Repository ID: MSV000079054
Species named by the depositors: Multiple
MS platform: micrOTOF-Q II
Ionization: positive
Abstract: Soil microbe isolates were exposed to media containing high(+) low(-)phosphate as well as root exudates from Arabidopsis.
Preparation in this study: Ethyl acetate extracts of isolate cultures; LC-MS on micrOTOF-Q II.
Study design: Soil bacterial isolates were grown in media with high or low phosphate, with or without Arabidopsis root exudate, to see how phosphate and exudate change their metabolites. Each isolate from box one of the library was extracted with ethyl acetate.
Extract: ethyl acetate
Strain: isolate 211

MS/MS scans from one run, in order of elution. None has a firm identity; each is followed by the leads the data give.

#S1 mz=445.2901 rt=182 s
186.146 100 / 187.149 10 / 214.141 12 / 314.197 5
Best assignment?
The ion is C22H41N2O7+. Another ion of the same compound would help confirm this. Some main peaks are unassigned, so the spectrum may be mixed.

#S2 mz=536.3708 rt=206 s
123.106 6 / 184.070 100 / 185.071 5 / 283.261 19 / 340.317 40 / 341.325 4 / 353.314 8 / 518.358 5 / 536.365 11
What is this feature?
The ion is C27H55NO7P+.

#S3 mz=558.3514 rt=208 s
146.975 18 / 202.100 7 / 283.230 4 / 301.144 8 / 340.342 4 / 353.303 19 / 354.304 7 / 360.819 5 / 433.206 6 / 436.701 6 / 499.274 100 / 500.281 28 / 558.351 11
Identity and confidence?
Likely the lipid LPC 19:1 (C27H54NO7P, [M+Na]+). Another ion of the same compound would help confirm this.
Peak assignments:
m/z 499.274 C24H45NaO7P+ loss of C3H9N
m/z 500.281 C23H44NNaO7P+ loss of C4H10
m/z 558.351 precursor

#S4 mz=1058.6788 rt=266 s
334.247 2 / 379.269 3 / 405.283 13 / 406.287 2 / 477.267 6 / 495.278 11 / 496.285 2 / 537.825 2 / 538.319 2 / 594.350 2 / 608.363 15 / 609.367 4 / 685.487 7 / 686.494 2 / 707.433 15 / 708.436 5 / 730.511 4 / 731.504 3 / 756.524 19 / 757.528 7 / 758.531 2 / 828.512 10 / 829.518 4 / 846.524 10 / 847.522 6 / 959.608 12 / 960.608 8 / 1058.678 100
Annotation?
Tentatively CCC(C)CCCCCCCCC1CC(=O)NC(CCC(=O)OC)C(=O)NC(CC(C)C)C(=O)NC(CC(C)C)C(=O)NC(C(C)C)C(=O)NC(CC(=O)O)C(=O)NC(CC(C)C)C(=O)NC(C(C)C)C(=O)O1 or a related isomer (C53H93N7O13, [M+Na]+).

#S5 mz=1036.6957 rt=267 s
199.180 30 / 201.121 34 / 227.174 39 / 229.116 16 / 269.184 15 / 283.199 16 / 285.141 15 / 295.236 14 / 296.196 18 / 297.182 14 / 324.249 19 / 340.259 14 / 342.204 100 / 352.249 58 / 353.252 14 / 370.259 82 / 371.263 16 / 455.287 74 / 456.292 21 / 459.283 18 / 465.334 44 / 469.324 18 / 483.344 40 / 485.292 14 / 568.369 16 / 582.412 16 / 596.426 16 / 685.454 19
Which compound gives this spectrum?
Tentatively Pumilacidin B, CC(C)CCCCCCCCCC1CC(=O)NC(CCC(=O)O)C(=O)NC(CC(C)C)C(=O)NC(CC(C)C)C(=O)NC(CC(C)C)C(=O)NC(CC(=O)O)C(=O)NC(CC(C)C)C(=O)NC(C(C)C)C(=O)O1 or a related isomer (C53H93N7O13, [M+H]+).
Candidates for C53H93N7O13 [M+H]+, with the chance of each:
Pumilacidin B, CC(C)CCCCCCCCCC1CC(=O)NC(CCC(=O)O)C(=O)NC(CC(C)C)C(=O)NC(CC(C)C)C(=O)NC(CC(C)C)C(=O)NC(CC(=O)O)C(=O)NC(CC(C)C)C(=O)NC(C(C)C)C(=O)O1, p=7%
CCCCCCCCCCCCC1CC(=O)NC(CCC(=O)O)C(=O)NC(CC(C)C)C(=O)NC(CC(C)C)C(=O)NC(CC(C)C)C(=O)NC(CC(=O)O)C(=O)NC(CC(C)C)C(=O)NC(C(C)C)C(=O)O1, p=6%
CC(C)CCCCCCCCCCCC(=O)N1C(=O)C(C(C)C)NC(=O)C(CC(C)C)NC(=O)C(CC(=O)O)NC(=O)C(CC(C)C)NC(=O)C(CC(C)C)NC(=O)C(CC(C)C)NC(=O)C1C(O)CC(=O)O, p=4%
not listed, p=83%
Peak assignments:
m/z 199.180 C11H23N2O+
m/z 227.174 C12H23N2O2+

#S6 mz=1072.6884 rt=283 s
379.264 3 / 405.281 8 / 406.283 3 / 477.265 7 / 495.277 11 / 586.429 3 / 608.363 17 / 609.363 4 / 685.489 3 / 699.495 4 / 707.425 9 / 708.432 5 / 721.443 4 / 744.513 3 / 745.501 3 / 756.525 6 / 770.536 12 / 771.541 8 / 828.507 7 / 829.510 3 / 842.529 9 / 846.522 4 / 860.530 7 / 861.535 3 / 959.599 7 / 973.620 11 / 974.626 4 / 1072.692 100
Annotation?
Best ion formula, uncertain: C54H95N7NaO13+. Class: Peptidomimetics.

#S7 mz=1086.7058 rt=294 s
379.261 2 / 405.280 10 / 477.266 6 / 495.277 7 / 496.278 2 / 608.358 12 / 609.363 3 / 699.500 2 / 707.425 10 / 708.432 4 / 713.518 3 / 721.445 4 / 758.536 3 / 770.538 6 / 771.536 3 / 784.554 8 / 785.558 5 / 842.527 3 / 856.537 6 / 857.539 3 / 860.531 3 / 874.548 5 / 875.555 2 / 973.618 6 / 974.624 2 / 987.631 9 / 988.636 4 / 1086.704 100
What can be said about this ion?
Best ion formula, uncertain: C55H97N7NaO13+.

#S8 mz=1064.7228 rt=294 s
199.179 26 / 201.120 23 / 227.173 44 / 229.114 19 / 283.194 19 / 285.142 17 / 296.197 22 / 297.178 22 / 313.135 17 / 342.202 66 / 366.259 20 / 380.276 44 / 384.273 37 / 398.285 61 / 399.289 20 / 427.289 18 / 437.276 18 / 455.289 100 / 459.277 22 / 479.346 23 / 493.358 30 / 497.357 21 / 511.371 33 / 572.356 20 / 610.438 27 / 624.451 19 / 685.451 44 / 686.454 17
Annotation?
Best ion formula, uncertain: C55H98N7O13+.
Candidates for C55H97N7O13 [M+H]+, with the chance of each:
CCC(C)C1NC(=O)C(CC(C)C)NC(=O)C(CC(=O)O)NC(=O)C(CC(C)C)NC(=O)C(CC(C)C)NC(=O)C(CC(C)C)NC(=O)C(CCC(=O)O)NC(=O)CC(CCCCCCCCCCC(C)C)OC1=O, p=21%
not listed, p=79%
Peak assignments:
m/z 227.173 C12H23N2O2+
m/z 229.114 C5H17N4O6+
m/z 296.197 C15H26N3O3+

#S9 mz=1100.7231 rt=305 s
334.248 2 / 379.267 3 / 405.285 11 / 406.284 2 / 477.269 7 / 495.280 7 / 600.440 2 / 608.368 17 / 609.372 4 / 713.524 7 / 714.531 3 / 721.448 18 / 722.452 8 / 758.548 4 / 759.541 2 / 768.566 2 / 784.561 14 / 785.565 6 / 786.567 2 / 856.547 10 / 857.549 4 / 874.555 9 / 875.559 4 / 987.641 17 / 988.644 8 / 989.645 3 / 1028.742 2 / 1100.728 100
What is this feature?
Best ion formula, uncertain: C56H99N7NaO13+.
Candidates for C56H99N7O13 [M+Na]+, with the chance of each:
pumilacidin C, CCC(C)C1NC(=O)C(CC(C)C)NC(=O)C(CC(=O)O)NC(=O)C(CC(C)C)NC(=O)C(CC(C)C)NC(=O)C(CC(C)C)NC(=O)C(CCC(=O)O)NC(=O)CC(CCCCCCCCCCCC(C)C)OC1=O, p=10%
not listed, p=90%

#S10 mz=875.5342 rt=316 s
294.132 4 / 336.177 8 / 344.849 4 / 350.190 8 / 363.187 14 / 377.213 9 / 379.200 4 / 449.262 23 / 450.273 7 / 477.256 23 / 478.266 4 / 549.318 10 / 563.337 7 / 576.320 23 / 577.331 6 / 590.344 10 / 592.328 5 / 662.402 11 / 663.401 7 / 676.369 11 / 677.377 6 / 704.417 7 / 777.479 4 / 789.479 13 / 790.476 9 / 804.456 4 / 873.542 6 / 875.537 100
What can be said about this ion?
Best ion formula, uncertain: C44H76N4NaO12+.
Peak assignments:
m/z 804.456 C40H67N3NaO12+ loss of C4H9N
m/z 875.537 precursor
